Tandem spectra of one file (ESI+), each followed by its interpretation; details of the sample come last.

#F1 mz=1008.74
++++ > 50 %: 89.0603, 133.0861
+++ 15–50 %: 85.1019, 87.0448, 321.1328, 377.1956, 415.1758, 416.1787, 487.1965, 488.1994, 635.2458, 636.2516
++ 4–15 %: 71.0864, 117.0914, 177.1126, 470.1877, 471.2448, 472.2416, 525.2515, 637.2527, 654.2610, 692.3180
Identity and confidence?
Low-mass fragments fit 117.0914 C6H13O2+, 89.0603 C4H9O2+, 87.0448 C4H7O2+, 85.1019 C6H13+, 71.0864 C5H11+. Eluted at 22.4 min.

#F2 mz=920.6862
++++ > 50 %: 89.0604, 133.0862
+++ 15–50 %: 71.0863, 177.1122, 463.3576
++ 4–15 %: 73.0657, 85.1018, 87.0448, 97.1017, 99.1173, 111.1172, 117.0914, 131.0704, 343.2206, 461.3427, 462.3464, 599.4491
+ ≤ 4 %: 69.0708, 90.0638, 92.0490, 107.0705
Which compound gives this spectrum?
Low-mass fragments fit 133.0862 C6H13O3+, 117.0914 C6H13O2+, 99.1173 C7H15+, 97.1017 C7H13+, 89.0604 C4H9O2+, 87.0448 C4H7O2+, 85.1018 C6H13+, 73.0657 C4H9O+, 71.0863 C5H11+. Eluted at 22.4 min.

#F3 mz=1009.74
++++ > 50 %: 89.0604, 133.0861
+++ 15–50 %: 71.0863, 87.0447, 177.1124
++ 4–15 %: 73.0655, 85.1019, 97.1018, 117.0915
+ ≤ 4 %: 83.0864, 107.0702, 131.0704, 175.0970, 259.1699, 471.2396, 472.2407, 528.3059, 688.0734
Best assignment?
C50H106NO18+; most likely C50H102O18 as [M+NH4]+. No structure assigned. What was isolated is the M+1 isotope of that ion. Eluted at 22.4 min.

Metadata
Source: Nostoc punctiforme
Acquired on: Q Exactive
Preparation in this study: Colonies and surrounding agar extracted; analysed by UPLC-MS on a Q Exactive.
Sample metadata: genotype: wild type; strain: ATCC 29133 (PCC 73102)
Data set: Nostoc punctiforme ATCC 29133
Accession: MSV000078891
